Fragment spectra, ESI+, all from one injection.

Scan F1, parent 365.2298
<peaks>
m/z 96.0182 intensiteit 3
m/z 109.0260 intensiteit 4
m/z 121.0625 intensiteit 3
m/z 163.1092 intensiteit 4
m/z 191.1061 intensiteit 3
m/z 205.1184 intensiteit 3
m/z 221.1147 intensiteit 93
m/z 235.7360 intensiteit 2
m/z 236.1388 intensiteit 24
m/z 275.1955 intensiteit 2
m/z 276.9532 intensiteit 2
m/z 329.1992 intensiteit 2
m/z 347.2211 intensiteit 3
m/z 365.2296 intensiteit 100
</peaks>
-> Likely formula C19H34O5 ([M+Na]+, ion C19H34NaO5+). Retention 4.4 min.
Peak formulas, by exact mass: m/z 365.2296 precursor; m/z 221.1147 C11H18NaO3+; m/z 163.1092 C9H16NaO+; m/z 109.0260 C4H6NaO2+

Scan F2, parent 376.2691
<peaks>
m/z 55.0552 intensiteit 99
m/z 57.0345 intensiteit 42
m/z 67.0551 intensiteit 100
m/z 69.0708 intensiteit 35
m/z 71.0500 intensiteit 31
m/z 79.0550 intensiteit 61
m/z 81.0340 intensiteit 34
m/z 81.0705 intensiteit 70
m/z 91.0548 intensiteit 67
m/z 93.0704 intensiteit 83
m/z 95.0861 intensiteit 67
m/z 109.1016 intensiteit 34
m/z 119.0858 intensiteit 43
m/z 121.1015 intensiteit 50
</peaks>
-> Likely formula C19H34O6 ([M+NH4]+, ion C19H38NO6+). Retention 4.5 min.
Peak formulas, by exact mass: m/z 121.1015 C9H13+; m/z 119.0858 C9H11+; m/z 109.1016 C8H13+; m/z 95.0861 C7H11+; m/z 93.0704 C7H9+; m/z 91.0548 C7H7+; m/z 81.0705 C6H9+; m/z 81.0340 C5H5O+; m/z 79.0550 C6H7+; m/z 71.0500 C4H7O+; m/z 69.0708 C5H9+; m/z 67.0551 C5H7+; m/z 57.0345 C3H5O+; m/z 55.0552 C4H7+

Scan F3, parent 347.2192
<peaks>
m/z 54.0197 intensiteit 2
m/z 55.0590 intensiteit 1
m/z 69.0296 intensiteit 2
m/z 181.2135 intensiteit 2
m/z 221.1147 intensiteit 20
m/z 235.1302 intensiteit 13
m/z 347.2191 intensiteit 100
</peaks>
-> Tentative composition C19H32NaO4+. Retention 4.5 min.
Peak formulas, by exact mass: m/z 347.2191 precursor; m/z 235.1302 C12H20NaO3+; m/z 221.1147 C11H18NaO3+

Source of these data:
Species: Malleastrum horokoke
Acquired on: Q Exactive
Method: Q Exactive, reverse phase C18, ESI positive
Material: leaves
Extract: ethyl acetate (100%)
Project: sdiv ecometabolomics toydataset
Keywords: ecometabolomics
Repository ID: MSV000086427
